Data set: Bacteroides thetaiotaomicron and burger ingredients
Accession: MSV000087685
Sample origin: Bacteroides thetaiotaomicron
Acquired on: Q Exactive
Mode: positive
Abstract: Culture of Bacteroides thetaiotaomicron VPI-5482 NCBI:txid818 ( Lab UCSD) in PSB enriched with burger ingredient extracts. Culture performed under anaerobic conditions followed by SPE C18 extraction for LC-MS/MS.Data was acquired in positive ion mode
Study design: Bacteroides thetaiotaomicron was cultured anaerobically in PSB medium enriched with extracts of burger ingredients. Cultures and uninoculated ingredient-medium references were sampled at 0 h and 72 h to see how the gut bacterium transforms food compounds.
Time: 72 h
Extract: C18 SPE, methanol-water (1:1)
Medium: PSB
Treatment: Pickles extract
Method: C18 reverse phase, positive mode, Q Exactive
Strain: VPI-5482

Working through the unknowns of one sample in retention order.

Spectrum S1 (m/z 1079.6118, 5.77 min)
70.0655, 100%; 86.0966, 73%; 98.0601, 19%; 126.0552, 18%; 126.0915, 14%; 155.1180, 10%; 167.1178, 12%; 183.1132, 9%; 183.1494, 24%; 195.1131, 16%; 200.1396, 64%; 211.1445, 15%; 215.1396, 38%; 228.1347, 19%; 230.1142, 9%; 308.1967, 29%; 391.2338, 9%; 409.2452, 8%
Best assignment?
Tentatively CCC(C)C(NC(=O)C(N)CC(N)=O)C(=O)N1CCCC1C(=O)N1CCCC1C(=O)NC(CC(C)C)C(=O)NC(C(=O)NC(CCC(N)=O)C(=O)NC(C(=O)N1CCCC1C(=O)NC(C(=O)O)C(C)C)C(C)O)C(C)O or a related isomer (C49H82N12O15, [M+H]+).
Candidates for C49H82N12O15 [M+H]+, with the chance of each: CCC(C)C(NC(=O)C(N)CC(N)=O)C(=O)N1CCCC1C(=O)N1CCCC1C(=O)NC(CC(C)C)C(=O)NC(C(=O)NC(CCC(N)=O)C(=O)NC(C(=O)N1CCCC1C(=O)NC(C(=O)O)C(C)C)C(C)O)C(C)O, p=25%; none of these, p=75%
Peaks: 70.0655: C4H8N+; 86.0966: C5H12N+; 98.0601: C5H8NO+; 126.0552: C6H8NO2+; 126.0915: C7H12NO+; 155.1180: C8H15N2O+; 167.1178: C9H15N2O+; 183.1132: C9H15N2O2+; 183.1494: C10H19N2O+; 195.1131: C10H15N2O2+; 200.1396: C9H18N3O2+; 211.1445: C11H19N2O2+; 215.1396: C10H19N2O3+; 228.1347: C10H18N3O3+; 308.1967: C16H26N3O3+

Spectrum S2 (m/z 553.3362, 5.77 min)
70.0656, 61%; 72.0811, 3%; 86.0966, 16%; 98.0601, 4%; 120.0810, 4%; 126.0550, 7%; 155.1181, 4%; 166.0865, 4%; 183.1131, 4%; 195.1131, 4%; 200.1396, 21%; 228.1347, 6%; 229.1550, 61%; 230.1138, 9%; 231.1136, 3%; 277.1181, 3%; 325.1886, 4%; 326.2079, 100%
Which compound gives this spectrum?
Tentatively CCC(C)C(NC(=O)C(N)CC(N)=O)C(=O)N1CCCC1C(=O)N1CCCC1C(=O)NC(CC(C)C)C(=O)O or a related isomer (C26H44N6O7, [M+H]+). Class: Polypeptides. A better scan would help confirm this.
Candidates for C26H44N6O7 [M+H]+, with the chance of each: CCC(C)C(NC(=O)C(N)CC(N)=O)C(=O)N1CCCC1C(=O)N1CCCC1C(=O)NC(CC(C)C)C(=O)O, p=30%; CCC(C)C(NC(=O)C1CCCN1C(=O)C1CCCN1C(=O)C(NC(=O)C(N)CC(N)=O)C(C)CC)C(=O)O (in silico), p=9%; none of these, p=61%
Peaks: 70.0656: C4H8N+; 86.0966: C5H12N+; 98.0601: C5H8NO+; 126.0550: C6H8NO2+; 155.1181: C8H15N2O+; 200.1396: C9H18N3O2+; 228.1347: C10H18N3O3+; 229.1550: C11H21N2O3+; 230.1138: C9H16N3O4+; 326.2079: C16H28N3O4+

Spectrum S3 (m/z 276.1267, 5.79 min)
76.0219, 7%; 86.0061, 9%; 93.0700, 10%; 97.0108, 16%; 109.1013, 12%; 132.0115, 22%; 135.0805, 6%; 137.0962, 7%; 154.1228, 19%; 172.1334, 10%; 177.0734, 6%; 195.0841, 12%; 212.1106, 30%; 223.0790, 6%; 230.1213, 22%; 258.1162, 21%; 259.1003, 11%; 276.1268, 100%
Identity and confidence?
[M+H]+ of C12H21NO4S; best candidate, uncertain: 2-(7-carboxyheptyl)-1,3-thiazolidine-4-carboxylic acid, O=C(O)CCCCCCCC1NC(C(=O)O)CS1. Class: Carboxylic acids and derivatives.
Candidates for C12H21NO4S [M+H]+, with the chance of each: 2-(7-carboxyheptyl)-1,3-thiazolidine-4-carboxylic acid, O=C(O)CCCCCCCC1NC(C(=O)O)CS1, p=68%; none of these, p=32%
Peaks: 76.0219: C2H6NS+; 86.0061: C3H4NS+; 93.0700: C7H9+; 97.0108: C5H5S+; 109.1013: C8H13+; 132.0115: C4H6NO2S+; 135.0805: C9H11O+; 137.0962: C9H13O+; 154.1228: C9H16NO+; 172.1334: C9H18NO2+; 177.0734: C11H13S+ (CH9NO4 lost); 195.0841: C11H15OS+ (CH7NO3 lost); 212.1106: C11H18NOS+ (CH2O2 + H2O lost); 223.0790: C12H15O2S+ (2 H2O + NH3 lost); 230.1213: C11H20NO2S+ (CH2O2 lost); 258.1162: C12H20NO3S+ (H2O lost); 259.1003: C12H19O4S+ (NH3 lost); 276.1268: C12H22NO4S+ (precursor)

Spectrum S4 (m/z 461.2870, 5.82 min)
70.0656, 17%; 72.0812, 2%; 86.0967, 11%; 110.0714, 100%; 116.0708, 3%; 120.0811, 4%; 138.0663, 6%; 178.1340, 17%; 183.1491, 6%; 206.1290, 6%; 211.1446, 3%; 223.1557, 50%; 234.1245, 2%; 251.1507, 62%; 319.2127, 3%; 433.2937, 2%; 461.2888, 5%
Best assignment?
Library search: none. Ranked ion formulas (unconfirmed): C23H37N6O4+ 0.20. Low-mass fragments fit 138.0663 C6H8N3O+, 110.0714 C5H8N3+, 86.0967 C5H12N+, 70.0656 C4H8N+. Often a marker: 110.0714 (histidine immonium), 70.0656 (proline immonium); isomers are possible.

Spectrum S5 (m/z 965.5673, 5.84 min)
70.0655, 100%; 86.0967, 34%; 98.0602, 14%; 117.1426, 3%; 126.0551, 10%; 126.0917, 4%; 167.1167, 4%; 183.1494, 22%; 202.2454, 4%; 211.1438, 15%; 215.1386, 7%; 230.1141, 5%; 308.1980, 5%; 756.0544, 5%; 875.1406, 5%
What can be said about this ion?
Ion formula probably C45H77N10O13+.
Candidates for C45H76N10O13 [M+H]+, with the chance of each: CCC(C)C(N)C(=O)N1CCCC1C(=O)N1CCCC1C(=O)NC(CC(C)C)C(=O)NC(C(=O)NC(CCC(N)=O)C(=O)NC(C(=O)N1CCCC1C(=O)NC(C(=O)O)C(C)C)C(C)O)C(C)O, p=12%; none of these, p=88%
Peaks: 70.0655: C4H8N+; 86.0967: C5H12N+; 98.0602: C5H8NO+; 126.0551: C6H8NO2+; 183.1494: C10H19N2O+; 211.1438: C11H19N2O2+; 215.1386: C10H19N2O3+; 230.1141: C9H16N3O4+; 308.1980: C16H26N3O3+

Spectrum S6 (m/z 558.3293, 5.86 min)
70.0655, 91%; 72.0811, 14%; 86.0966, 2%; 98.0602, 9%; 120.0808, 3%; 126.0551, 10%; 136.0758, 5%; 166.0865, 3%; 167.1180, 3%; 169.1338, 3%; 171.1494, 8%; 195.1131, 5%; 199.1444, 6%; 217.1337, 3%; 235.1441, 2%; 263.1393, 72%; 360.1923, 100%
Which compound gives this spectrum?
Likely CC(C)C(N)C(=O)NC(C(=O)N1CCCC1C(=O)N1CCCC1C(=O)NC(Cc1ccccc1)C(=O)O)C(C)C or a close isomer (C29H43N5O6, [M+H]+). Class: Polypeptides.
Candidates for C29H43N5O6 [M+H]+, with the chance of each: CC(C)C(N)C(=O)NC(C(=O)N1CCCC1C(=O)N1CCCC1C(=O)NC(Cc1ccccc1)C(=O)O)C(C)C, p=78%; none of these, p=22%
Peaks: 70.0655: C4H8N+; 72.0811: C4H10N+; 98.0602: C5H8NO+; 126.0551: C6H8NO2+; 136.0758: C8H10NO+; 171.1494: C9H19N2O+; 195.1131: C10H15N2O2+; 199.1444: C10H19N2O2+; 263.1393: C14H19N2O3+; 360.1923: C19H26N3O4+

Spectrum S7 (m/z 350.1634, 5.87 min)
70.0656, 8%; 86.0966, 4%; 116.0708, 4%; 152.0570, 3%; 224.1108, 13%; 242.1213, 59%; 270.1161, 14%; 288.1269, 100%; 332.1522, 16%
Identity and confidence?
Likely formula C15H27NO6S ([M+H]+, ion C15H28NO6S+).
Peaks: 70.0656: C4H8N+; 86.0966: C5H12N+; 116.0708: C5H10NO2+; 224.1108: C12H18NOS+; 242.1213: C12H20NO2S+; 270.1161: C13H20NO3S+ (C2H8O3 lost); 288.1269: C13H22NO4S+ (C2H6O2 lost); 332.1522: C15H26NO5S+ (H2O lost)

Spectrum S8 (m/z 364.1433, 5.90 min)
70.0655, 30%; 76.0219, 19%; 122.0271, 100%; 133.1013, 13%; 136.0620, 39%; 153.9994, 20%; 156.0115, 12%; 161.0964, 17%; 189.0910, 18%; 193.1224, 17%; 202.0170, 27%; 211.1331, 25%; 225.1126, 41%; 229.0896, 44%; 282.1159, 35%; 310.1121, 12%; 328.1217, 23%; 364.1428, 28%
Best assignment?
Ion formula probably C15H26NO7S+.
Peaks: 70.0655: C4H8N+; 76.0219: C2H6NS+; 122.0271: C3H8NO2S+; 133.1013: C10H13+; 153.9994: C2H4NO7+; 156.0115: C6H6NO2S+; 161.0964: C11H13O+; 189.0910: C12H13O2+; 193.1224: C12H17O2+; 202.0170: C7H8NO4S+; 211.1331: C12H19O3+; 225.1126: C12H17O4+; 229.0896: C11H17O3S+; 282.1159: C14H20NO3S+ (CH6O4 lost); 310.1121: C15H20NO4S+ (3 H2O lost); 328.1217: C15H22NO5S+ (2 H2O lost); 364.1428: C15H26NO7S+ (precursor)

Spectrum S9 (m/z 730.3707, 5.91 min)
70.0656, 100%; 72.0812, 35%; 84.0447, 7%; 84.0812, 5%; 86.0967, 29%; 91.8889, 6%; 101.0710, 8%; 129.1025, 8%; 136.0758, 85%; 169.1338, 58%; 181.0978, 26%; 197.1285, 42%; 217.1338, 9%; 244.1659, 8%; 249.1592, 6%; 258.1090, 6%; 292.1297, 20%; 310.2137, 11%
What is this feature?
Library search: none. Ranked ion formulas (unconfirmed): C41H52N3O9+ 0.10. Low-mass fragments fit 169.1338 C9H17N2O+, 136.0758 C8H10NO+, 129.1025 C6H13N2O+, 101.0710 C4H9N2O+, 86.0967 C5H12N+, 84.0812 C5H10N+, 84.0447 C4H6NO+, 72.0812 C4H10N+, 70.0656 C4H8N+. Often a marker: 136.0758 (tyrosine immonium), 86.0967 (leucine or isoleucine immonium), 70.0656 (proline immonium); isomers are possible.

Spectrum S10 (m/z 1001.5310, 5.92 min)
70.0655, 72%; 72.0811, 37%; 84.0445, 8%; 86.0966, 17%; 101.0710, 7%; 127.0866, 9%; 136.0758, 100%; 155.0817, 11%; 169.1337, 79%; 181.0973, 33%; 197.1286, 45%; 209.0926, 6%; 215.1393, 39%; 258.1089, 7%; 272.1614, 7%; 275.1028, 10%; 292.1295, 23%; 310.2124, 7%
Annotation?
Likely CC(C)CC(NC(=O)C(NC(=O)C1CCCN1C(=O)C(CCC(=O)O)NC(=O)C(CCC(N)=O)NC(=O)C(N)Cc1ccc(O)cc1)C(C)C)C(=O)NCC(=O)N1CCCC1C(=O)NC(C(=O)O)C(C)C or a close isomer (C47H72N10O14, [M+H]+). Class: Carboxylic acids and derivatives.
Candidates for C47H72N10O14 [M+H]+, with the chance of each: CC(C)CC(NC(=O)C(NC(=O)C1CCCN1C(=O)C(CCC(=O)O)NC(=O)C(CCC(N)=O)NC(=O)C(N)Cc1ccc(O)cc1)C(C)C)C(=O)NCC(=O)N1CCCC1C(=O)NC(C(=O)O)C(C)C, p=74%; none of these, p=26%
Peaks: 70.0655: C4H8N+; 72.0811: C4H10N+; 84.0445: C4H6NO+; 86.0966: C5H12N+; 101.0710: C4H9N2O+; 127.0866: C6H11N2O+; 136.0758: C8H10NO+; 155.0817: C7H11N2O2+; 169.1337: C9H17N2O+; 181.0973: C9H13N2O2+; 197.1286: C10H17N2O2+; 209.0926: C10H13N2O3+; 215.1393: C10H19N2O3+; 258.1089: C10H16N3O5+; 275.1028: C14H15N2O4+; 292.1295: C14H18N3O4+; 310.2124: C16H28N3O3+

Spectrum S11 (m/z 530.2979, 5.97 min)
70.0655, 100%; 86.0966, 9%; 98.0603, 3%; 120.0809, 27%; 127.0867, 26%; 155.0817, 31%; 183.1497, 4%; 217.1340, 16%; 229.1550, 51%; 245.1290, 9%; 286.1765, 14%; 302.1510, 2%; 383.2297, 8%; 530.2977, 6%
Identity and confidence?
Tentatively CCC(C)C(NC(=O)C1CCCN1C(=O)CNC(=O)C1CCCN1C(=O)C(N)Cc1ccccc1)C(=O)O or a related isomer (C27H39N5O6, [M+H]+). Class: Polypeptides.
Candidates for C27H39N5O6 [M+H]+, with the chance of each: CCC(C)C(NC(=O)C1CCCN1C(=O)CNC(=O)C1CCCN1C(=O)C(N)Cc1ccccc1)C(=O)O, p=40%; CC(C)CC(NC(=O)C1CCCN1C(=O)CNC(=O)C1CCCN1C(=O)C(N)Cc1ccccc1)C(=O)O (in silico), p=4%; none of these, p=56%
Peaks: 70.0655: C4H8N+; 86.0966: C5H12N+; 120.0809: C8H10N+; 127.0867: C6H11N2O+; 155.0817: C7H11N2O2+; 217.1340: C13H17N2O+; 229.1550: C11H21N2O3+; 245.1290: C14H17N2O2+; 286.1765: C13H24N3O4+; 383.2297: C18H31N4O5+; 530.2977: C27H40N5O6+ (precursor)

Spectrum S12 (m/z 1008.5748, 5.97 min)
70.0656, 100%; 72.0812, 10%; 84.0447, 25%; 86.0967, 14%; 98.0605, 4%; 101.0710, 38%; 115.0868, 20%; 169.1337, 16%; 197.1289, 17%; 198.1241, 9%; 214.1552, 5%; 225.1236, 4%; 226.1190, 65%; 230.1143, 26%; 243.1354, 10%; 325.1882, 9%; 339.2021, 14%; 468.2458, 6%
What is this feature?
Likely formula C46H77N11O14 ([M+H]+, ion C46H78N11O14+).
Candidates for C46H77N11O14 [M+H]+, with the chance of each: CCC(C)C(NC(=O)C(CCC(=O)O)NC(=O)C(CC(C)C)NC(=O)C(CCC(N)=O)NC(=O)C1CCCN1C(=O)C(N)C(C)C)C(=O)NC(C(=O)N1CCCC1C(=O)NC(CC(N)=O)C(=O)O)C(C)C, p=27%; none of these, p=73%
Peaks: 70.0656: C4H8N+; 72.0812: C4H10N+; 84.0447: C4H6NO+; 86.0967: C5H12N+; 101.0710: C4H9N2O+; 115.0868: C5H11N2O+; 169.1337: C9H17N2O+; 197.1289: C10H17N2O2+; 198.1241: C9H16N3O2+; 214.1552: C10H20N3O2+; 225.1236: C11H17N2O3+; 226.1190: C10H16N3O3+; 243.1354: C12H15N6+

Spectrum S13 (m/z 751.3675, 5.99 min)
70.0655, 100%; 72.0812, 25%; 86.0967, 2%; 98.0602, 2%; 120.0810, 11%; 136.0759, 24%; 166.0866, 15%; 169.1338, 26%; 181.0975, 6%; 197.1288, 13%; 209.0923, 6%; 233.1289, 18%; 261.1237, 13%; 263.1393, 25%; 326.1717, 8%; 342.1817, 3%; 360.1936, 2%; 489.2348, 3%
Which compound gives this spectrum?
Tentatively CC(C)C(NC(=O)C1CCCN1C(=O)C(N)Cc1ccc(O)cc1)C(=O)NC(CCC(=O)O)C(=O)N1CCCC1C(=O)NC(Cc1ccccc1)C(=O)O or a related isomer (C38H50N6O10, [M+H]+). Class: Carboxylic acids and derivatives.
Candidates for C38H50N6O10 [M+H]+, with the chance of each: CC(C)C(NC(=O)C1CCCN1C(=O)C(N)Cc1ccc(O)cc1)C(=O)NC(CCC(=O)O)C(=O)N1CCCC1C(=O)NC(Cc1ccccc1)C(=O)O, p=63%; none of these, p=37%
Peaks: 70.0655: C4H8N+; 72.0812: C4H10N+; 120.0810: C8H10N+; 136.0759: C8H10NO+; 166.0866: C9H12NO2+; 169.1338: C9H17N2O+; 181.0975: C9H13N2O2+; 197.1288: C10H17N2O2+; 209.0923: C10H13N2O3+; 233.1289: C13H17N2O2+; 261.1237: C14H17N2O3+; 263.1393: C14H19N2O3+; 326.1717: C15H24N3O5+

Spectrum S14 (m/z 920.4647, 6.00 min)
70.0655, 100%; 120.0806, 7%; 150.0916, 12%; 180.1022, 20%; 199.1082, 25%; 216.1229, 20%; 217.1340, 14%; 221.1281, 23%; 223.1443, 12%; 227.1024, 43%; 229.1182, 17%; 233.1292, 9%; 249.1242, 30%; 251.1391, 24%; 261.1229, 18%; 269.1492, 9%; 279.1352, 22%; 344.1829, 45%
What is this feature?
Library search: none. Formula: undetermined. Low-mass fragments fit 150.0916 C9H12NO+, 120.0806 C8H10N+, 70.0655 C4H8N+. Often a marker: 70.0655 (proline immonium); isomers are possible.

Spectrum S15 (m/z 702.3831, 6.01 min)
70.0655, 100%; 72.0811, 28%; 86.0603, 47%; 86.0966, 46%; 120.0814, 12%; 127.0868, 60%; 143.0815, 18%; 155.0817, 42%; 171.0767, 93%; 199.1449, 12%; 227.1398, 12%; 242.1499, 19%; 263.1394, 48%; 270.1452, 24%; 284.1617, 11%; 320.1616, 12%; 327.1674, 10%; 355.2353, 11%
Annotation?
Ion formula probably C34H52N7O9+.
Peaks: 70.0655: C4H8N+; 72.0811: C4H10N+; 86.0603: C4H8NO+; 86.0966: C5H12N+; 120.0814: C8H10N+; 127.0868: C6H11N2O+; 143.0815: C6H11N2O2+; 155.0817: C7H11N2O2+; 171.0767: C7H11N2O3+; 199.1449: C10H19N2O2+; 227.1398: C11H19N2O3+; 242.1499: C11H20N3O3+; 263.1394: C14H19N2O3+; 270.1452: C12H20N3O4+; 327.1674: C14H23N4O5+; 355.2353: C17H31N4O4+

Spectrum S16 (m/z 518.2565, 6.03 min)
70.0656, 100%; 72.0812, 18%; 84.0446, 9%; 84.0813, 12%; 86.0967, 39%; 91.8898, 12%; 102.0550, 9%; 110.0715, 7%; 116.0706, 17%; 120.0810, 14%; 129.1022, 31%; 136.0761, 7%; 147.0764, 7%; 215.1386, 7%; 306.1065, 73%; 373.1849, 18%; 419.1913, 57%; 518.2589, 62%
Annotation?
Ion formula probably C23H37N5NaO7+. This ion alone may not settle the call.
Peaks: 70.0656: C4H8N+; 72.0812: C4H10N+; 84.0446: C4H6NO+; 84.0813: C5H10N+; 86.0967: C5H12N+; 102.0550: C4H8NO2+; 110.0715: C5H8N3+; 116.0706: C5H10NO2+; 120.0810: C8H10N+; 129.1022: C6H13N2O+; 136.0761: C8H10NO+; 147.0764: C5H11N2O3+; 215.1386: C10H19N2O3+; 306.1065: C12H17N3NaO5+; 373.1849: C17H26N4NaO4+; 518.2589: C23H37N5NaO7+ (precursor)

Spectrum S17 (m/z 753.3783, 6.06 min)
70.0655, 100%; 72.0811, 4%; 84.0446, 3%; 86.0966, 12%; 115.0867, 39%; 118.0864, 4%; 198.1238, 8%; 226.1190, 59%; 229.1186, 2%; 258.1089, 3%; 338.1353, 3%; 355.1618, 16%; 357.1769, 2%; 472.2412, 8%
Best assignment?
Likely formula C33H52N8O12 ([M+H]+, ion C33H53N8O12+).
Candidates for C33H52N8O12 [M+H]+, with the chance of each: CC(C)CC(NC(=O)CNC(=O)C1CCC(=O)N1)C(=O)N1CCCC1C(=O)NC(CCC(N)=O)C(=O)NC(CCC(=O)O)C(=O)NC(C(=O)O)C(C)C (in silico), p=6%; CCC(C)C(NC(=O)CNC(=O)C1CCC(=O)N1)C(=O)N1CCCC1C(=O)NC(CCC(N)=O)C(=O)NC(CCC(=O)O)C(=O)NC(C(=O)O)C(C)C (in silico), p=4%; none of these, p=90%
Peaks: 70.0655: C4H8N+; 86.0966: C5H12N+; 115.0867: C5H11N2O+; 198.1238: C9H16N3O2+; 226.1190: C10H16N3O3+

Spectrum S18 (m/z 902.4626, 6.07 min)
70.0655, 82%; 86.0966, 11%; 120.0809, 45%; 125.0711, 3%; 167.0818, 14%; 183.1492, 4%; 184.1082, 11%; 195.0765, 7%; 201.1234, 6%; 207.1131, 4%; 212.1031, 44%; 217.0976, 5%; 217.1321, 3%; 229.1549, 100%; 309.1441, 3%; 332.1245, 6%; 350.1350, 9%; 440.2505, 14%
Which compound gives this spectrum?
Tentatively CCC(C)C(NC(=O)C1CCCN1C(=O)C(CC(N)=O)NC(=O)C1CCCN1C(=O)C(NC(=O)C(CC(=O)O)NC(=O)C(CO)NC(=O)C(N)Cc1ccccc1)C(C)CC)C(=O)O or a related isomer (C42H63N9O13, [M+H]+).
Candidates for C42H63N9O13 [M+H]+, with the chance of each: CCC(C)C(NC(=O)C1CCCN1C(=O)C(CC(N)=O)NC(=O)C1CCCN1C(=O)C(NC(=O)C(CC(=O)O)NC(=O)C(CO)NC(=O)C(N)Cc1ccccc1)C(C)CC)C(=O)O, p=28%; CCC(C)C(NC(=O)C(CC(=O)O)NC(=O)C(CO)NC(=O)C(N)Cc1ccccc1)C(=O)N1CCCC1C(=O)NC(CC(N)=O)C(=O)N1CCCC1C(=O)NC(CC(C)C)C(=O)O (in silico), p=3%; none of these, p=69%
Peaks: 70.0655: C4H8N+; 86.0966: C5H12N+; 120.0809: C8H10N+; 167.0818: C8H11N2O2+; 183.1492: C10H19N2O+; 184.1082: C8H14N3O2+; 195.0765: C9H11N2O3+; 201.1234: C9H17N2O3+; 212.1031: C9H14N3O3+; 217.0976: C12H13N2O2+; 229.1549: C11H21N2O3+

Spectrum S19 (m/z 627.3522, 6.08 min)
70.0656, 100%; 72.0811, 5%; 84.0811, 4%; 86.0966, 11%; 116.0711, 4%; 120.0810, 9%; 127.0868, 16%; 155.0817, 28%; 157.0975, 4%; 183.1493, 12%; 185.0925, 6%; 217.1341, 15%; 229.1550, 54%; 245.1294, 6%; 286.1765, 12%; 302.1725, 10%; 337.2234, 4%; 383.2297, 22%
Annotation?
Likely Isoleucine, L-prolyl-phenylalanyl-prolylglycyl-prolyl-, CCC(C)C(NC(=O)C1CCCN1C(=O)CNC(=O)C1CCCN1C(=O)C(Cc1ccccc1)NC(=O)C1CCCN1)C(=O)O or a close isomer (C32H46N6O7, [M+H]+). Class: Polypeptides.
Candidates for C32H46N6O7 [M+H]+, with the chance of each: Isoleucine, L-prolyl-phenylalanyl-prolylglycyl-prolyl-, CCC(C)C(NC(=O)C1CCCN1C(=O)CNC(=O)C1CCCN1C(=O)C(Cc1ccccc1)NC(=O)C1CCCN1)C(=O)O, p=74%; none of these, p=26%
Peaks: 70.0656: C4H8N+; 72.0811: C4H10N+; 84.0811: C5H10N+; 86.0966: C5H12N+; 116.0711: C5H10NO2+; 120.0810: C8H10N+; 127.0868: C6H11N2O+; 155.0817: C7H11N2O2+; 183.1493: C10H19N2O+; 185.0925: C8H13N2O3+; 217.1341: C13H17N2O+; 229.1550: C11H21N2O3+; 245.1294: C14H17N2O2+; 286.1765: C13H24N3O4+; 383.2297: C18H31N4O5+

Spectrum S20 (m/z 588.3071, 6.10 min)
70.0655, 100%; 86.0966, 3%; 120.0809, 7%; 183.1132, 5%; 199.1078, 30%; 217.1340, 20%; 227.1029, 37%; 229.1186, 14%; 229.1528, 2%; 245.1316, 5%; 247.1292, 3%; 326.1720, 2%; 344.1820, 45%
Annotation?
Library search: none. Ranked ion formulas (unconfirmed): C34H42N3O6+ 0.37. Low-mass fragments fit 120.0809 C8H10N+, 70.0655 C4H8N+. Often a marker: 70.0655 (proline immonium); isomers are possible.

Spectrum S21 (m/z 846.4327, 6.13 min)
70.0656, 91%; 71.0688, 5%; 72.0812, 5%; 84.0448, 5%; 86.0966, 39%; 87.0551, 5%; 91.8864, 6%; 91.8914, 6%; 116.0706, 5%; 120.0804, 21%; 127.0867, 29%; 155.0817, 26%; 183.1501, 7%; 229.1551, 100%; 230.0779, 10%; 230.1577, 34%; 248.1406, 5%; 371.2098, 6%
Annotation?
Ion formula probably C39H60N9O12+. A better scan would help confirm this.
Peaks: 70.0656: C4H8N+; 72.0812: C4H10N+; 84.0448: C4H6NO+; 86.0966: C5H12N+; 87.0551: C3H7N2O+; 116.0706: C5H10NO2+; 120.0804: C8H10N+; 127.0867: C6H11N2O+; 155.0817: C7H11N2O2+; 183.1501: C10H19N2O+; 229.1551: C11H21N2O3+

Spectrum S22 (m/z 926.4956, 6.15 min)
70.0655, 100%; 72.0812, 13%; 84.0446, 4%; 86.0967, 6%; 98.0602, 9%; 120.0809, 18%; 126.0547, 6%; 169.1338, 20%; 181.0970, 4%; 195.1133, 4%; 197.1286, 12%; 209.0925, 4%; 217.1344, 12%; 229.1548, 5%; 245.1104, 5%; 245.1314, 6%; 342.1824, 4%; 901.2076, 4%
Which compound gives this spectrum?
Tentatively CCC(C)C(NC(=O)C(Cc1ccccc1)NC(=O)C1CCCN1C(=O)C1CCCN1C(=O)C(N)C(C)C)C(=O)NC(CCC(N)=O)C(=O)N1CCCC1C(=O)NC(CCC(=O)O)C(=O)O or a related isomer (C45H67N9O12, [M+H]+).
Candidates for C45H67N9O12 [M+H]+, with the chance of each: CCC(C)C(NC(=O)C(Cc1ccccc1)NC(=O)C1CCCN1C(=O)C1CCCN1C(=O)C(N)C(C)C)C(=O)NC(CCC(N)=O)C(=O)N1CCCC1C(=O)NC(CCC(=O)O)C(=O)O, p=15%; CC(C)CC(NC(=O)C(Cc1ccccc1)NC(=O)C1CCCN1C(=O)C1CCCN1C(=O)C(N)C(C)C)C(=O)NC(CCC(N)=O)C(=O)N1CCCC1C(=O)NC(CCC(=O)O)C(=O)O (in silico), p=4%; none of these, p=81%
Peaks: 70.0655: C4H8N+; 72.0812: C4H10N+; 86.0967: C5H12N+; 98.0602: C5H8NO+; 120.0809: C8H10N+; 126.0547: C6H8NO2+; 169.1338: C9H17N2O+; 181.0970: C9H13N2O2+; 195.1133: C10H15N2O2+; 197.1286: C10H17N2O2+; 209.0925: C10H13N2O3+; 217.1344: C13H17N2O+; 229.1548: C11H21N2O3+; 342.1824: C19H24N3O3+

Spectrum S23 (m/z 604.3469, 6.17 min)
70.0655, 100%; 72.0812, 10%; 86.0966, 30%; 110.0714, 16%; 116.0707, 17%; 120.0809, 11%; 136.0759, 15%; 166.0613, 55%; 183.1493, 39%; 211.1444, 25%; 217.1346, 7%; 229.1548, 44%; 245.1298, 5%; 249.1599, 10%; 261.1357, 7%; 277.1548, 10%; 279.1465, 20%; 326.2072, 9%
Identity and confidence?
Likely formula C29H45N7O7 ([M+H]+, ion C29H46N7O7+). Class: Polypeptides. A better scan would help confirm this.
Peaks: 70.0655: C4H8N+; 72.0812: C4H10N+; 86.0966: C5H12N+; 110.0714: C5H8N3+; 116.0707: C5H10NO2+; 120.0809: C8H10N+; 136.0759: C8H10NO+; 166.0613: C7H8N3O2+; 183.1493: C10H19N2O+; 211.1444: C11H19N2O2+; 217.1346: C13H17N2O+; 229.1548: C11H21N2O3+; 249.1599: C14H21N2O2+; 261.1357: C13H17N4O2+; 277.1548: C15H21N2O3+; 326.2072: C16H28N3O4+

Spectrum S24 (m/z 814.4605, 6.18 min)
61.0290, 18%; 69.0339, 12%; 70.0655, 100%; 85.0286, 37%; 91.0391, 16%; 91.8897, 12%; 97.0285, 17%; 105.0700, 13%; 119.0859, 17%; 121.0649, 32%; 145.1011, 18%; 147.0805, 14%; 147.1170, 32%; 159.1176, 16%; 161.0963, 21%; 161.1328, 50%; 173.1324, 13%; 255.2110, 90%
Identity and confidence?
Likely formula C41H67NO15 ([M+H]+, ion C41H68NO15+).
Peaks: 61.0290: C2H5O2+; 69.0339: C4H5O+; 70.0655: C4H8N+; 85.0286: C4H5O2+; 91.0391: C3H7O3+; 97.0285: C5H5O2+; 105.0700: C8H9+; 119.0859: C9H11+; 121.0649: C8H9O+; 145.1011: C11H13+; 147.0805: C10H11O+; 147.1170: C11H15+; 159.1176: C12H15+; 161.0963: C11H13O+; 161.1328: C12H17+; 173.1324: C13H17+; 255.2110: C19H27+

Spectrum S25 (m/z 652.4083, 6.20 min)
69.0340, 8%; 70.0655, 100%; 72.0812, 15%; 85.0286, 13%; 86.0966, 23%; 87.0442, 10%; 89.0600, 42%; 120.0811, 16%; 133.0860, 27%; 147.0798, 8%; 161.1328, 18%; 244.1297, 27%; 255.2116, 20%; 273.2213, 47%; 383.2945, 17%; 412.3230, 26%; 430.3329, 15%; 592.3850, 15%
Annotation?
Likely formula C35H57NO10 ([M+H]+, ion C35H58NO10+). A better scan would help confirm this.
Peaks: 69.0340: C4H5O+; 70.0655: C4H8N+; 72.0812: C4H10N+; 85.0286: C4H5O2+; 86.0966: C5H12N+; 87.0442: C4H7O2+; 120.0811: C8H10N+; 147.0798: C10H11O+; 161.1328: C12H17+; 255.2116: C19H27+; 273.2213: C19H29O+; 383.2945: C26H39O2+; 412.3230: C27H42NO2+; 430.3329: C27H44NO3+; 592.3850: C33H54NO8+ (C2H4O2 lost)
